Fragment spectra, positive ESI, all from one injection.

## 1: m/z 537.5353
195.9729 = 80
200.9543 = 131
226.9526 = 184
281.2920 = 333
282.2782 = 999 C18H36NO+
283.2831 = 178
299.3081 = 211 C18H39N2O+
310.3120 = 140 C20H40NO+
336.9299 = 129
537.5344 = 475 C34H69N2O2+ (precursor)
Result: Likely formula C34H68N2O2 ([M+H]+, ion C34H69N2O2+). (p = 0.70). It comes off at 10.3 min.
Structure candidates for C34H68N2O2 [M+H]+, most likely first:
- N-[2-(hexadecanoylamino)ethyl]hexadecanamide, CCCCCCCCCCCCCCCC(=O)NCCNC(=O)CCCCCCCCCCCCCCC (0.32)
- 2-hexyl-N-[2-(2-hexyldecanoylamino)ethyl]decanamide, CCCCCCCCC(CCCCCC)C(=O)NCCNC(=O)C(CCCCCC)CCCCCCCC (0.05)
- something else (0.63)

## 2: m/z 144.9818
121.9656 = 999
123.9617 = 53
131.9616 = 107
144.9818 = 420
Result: Reads as inorganic or metal-containing ion. (p = 0.80). It comes off at 10.4 min.

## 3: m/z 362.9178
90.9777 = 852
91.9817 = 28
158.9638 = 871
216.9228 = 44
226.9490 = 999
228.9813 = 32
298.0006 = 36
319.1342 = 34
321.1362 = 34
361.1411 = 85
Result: Reads as inorganic or metal-containing ion. (p = 0.80). It comes off at 10.4 min.

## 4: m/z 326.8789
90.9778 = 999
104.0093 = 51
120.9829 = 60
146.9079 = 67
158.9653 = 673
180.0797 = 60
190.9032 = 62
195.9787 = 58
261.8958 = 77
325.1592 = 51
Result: Probably not a sample metabolite as such: salt cluster ion, C2H4O4Cl2F3Na3K+. (p = 0.95). It comes off at 10.4 min.

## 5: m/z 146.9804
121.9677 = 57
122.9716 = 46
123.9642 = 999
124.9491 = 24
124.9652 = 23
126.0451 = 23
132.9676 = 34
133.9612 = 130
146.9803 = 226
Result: Reads as inorganic or metal-containing ion. (p = 0.80). It comes off at 10.4 min.

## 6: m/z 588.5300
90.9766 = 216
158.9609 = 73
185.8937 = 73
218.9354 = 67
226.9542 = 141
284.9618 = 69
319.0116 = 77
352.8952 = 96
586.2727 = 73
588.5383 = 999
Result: Composition C36H71NNaO3+; not identified further. Another ion of the same compound would help confirm this. It comes off at 10.5 min.

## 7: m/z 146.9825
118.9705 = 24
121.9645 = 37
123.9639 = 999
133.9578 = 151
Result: Reads as inorganic or metal-containing ion. (p = 0.80). It comes off at 10.5 min.

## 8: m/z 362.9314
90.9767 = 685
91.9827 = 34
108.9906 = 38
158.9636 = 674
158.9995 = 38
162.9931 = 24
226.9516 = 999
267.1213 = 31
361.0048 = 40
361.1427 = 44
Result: Probably not a sample metabolite as such: salt cluster ion, C2H9O10SNa6+. (p = 0.97). It comes off at 10.5 min.

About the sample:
Organism: Homo sapiens
Instrument: impact
Study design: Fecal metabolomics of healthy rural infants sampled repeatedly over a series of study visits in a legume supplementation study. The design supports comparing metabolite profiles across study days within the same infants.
Clinical group: healthy
Method: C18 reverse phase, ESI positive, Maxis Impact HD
Material: feces
Time: day 6
Extract: ethanol-water (9:1)
Study: Malawi Legume Study
